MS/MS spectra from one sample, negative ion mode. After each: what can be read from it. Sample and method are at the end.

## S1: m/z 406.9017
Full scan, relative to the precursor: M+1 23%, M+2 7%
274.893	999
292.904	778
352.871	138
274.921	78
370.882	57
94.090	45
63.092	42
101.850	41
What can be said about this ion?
Likely inorganic or metal-containing ion. Elutes at 1258 s. Collision energy 35.

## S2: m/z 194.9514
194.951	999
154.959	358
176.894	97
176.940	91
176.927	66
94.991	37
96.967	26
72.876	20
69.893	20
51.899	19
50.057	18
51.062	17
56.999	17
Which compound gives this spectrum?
Likely inorganic or metal-containing ion. Elutes at 1283 s. Collision energy 35.

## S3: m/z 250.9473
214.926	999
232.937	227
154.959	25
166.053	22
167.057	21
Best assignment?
Likely inorganic or metal-containing ion. Elutes at 1268 s. Collision energy 35.

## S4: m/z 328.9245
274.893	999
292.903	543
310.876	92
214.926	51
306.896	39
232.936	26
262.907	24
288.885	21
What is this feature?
Likely inorganic or metal-containing ion. Elutes at 1283 s. Collision energy 35.

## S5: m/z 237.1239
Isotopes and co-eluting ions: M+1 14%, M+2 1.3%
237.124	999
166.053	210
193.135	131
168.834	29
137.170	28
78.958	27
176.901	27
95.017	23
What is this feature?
Tentative composition C12H17N2O3-. Elutes at 1286 s. Collision energy 35.

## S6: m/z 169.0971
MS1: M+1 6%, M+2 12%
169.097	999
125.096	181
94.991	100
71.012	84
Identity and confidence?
Tentative composition C8H13N2O2-. A better scan would help confirm this. Elutes at 1265 s. Collision energy 35.

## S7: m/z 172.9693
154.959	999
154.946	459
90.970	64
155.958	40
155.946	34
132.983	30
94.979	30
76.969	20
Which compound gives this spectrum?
Likely inorganic or metal-containing ion. Elutes at 1268 s. Collision energy 35.

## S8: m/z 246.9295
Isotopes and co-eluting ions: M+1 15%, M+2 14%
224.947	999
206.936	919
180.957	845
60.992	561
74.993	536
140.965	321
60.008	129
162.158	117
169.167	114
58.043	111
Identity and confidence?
Likely inorganic or metal-containing ion. Elutes at 1279 s. Collision energy 35.

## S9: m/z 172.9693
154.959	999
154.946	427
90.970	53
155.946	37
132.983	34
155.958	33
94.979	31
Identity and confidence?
Likely inorganic or metal-containing ion. Elutes at 1293 s. Collision energy 35.

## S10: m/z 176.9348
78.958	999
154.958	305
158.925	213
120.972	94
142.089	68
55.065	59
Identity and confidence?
Likely inorganic or metal-containing ion. The spectrum may be mixed. Elutes at 1307 s. Collision energy 35.

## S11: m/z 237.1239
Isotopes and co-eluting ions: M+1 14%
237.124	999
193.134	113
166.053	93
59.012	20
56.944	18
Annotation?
Tentative composition C12H17N2O3-. A better scan would help confirm this. Elutes at 1261 s. Collision energy 35.

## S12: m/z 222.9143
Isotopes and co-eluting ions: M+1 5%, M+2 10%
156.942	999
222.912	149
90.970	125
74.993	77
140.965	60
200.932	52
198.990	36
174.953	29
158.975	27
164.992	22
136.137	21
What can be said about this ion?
Likely inorganic or metal-containing ion. Elutes at 1258 s. Collision energy 35.

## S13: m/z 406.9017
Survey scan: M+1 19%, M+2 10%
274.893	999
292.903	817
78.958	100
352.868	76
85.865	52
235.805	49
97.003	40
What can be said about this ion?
Likely inorganic or metal-containing ion. Elutes at 1286 s. Collision energy 35.

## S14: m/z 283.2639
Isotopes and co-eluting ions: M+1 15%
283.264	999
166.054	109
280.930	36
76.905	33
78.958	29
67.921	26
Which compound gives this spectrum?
Composition C18H35O2-; not identified further. Elutes at 1304 s. Collision energy 35.

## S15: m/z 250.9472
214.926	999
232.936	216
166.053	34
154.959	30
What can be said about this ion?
Likely inorganic or metal-containing ion. Elutes at 1293 s. Collision energy 35.

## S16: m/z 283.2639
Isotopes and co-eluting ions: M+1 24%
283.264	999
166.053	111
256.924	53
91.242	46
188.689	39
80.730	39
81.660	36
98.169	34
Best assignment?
Composition C18H35O2-; not identified further. A better scan would help confirm this. Elutes at 1276 s. Collision energy 35.

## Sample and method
Sample origin: Mus musculus
Instrument: Thermo Q Exactive Orbitrap
Treatment: 13C-glucose infusion of dam for 3 hours
Material: fetal brain
Genotype: wild type dam
Health: normal pregnancy (euglycemic)
Time: embryonic day 10
Run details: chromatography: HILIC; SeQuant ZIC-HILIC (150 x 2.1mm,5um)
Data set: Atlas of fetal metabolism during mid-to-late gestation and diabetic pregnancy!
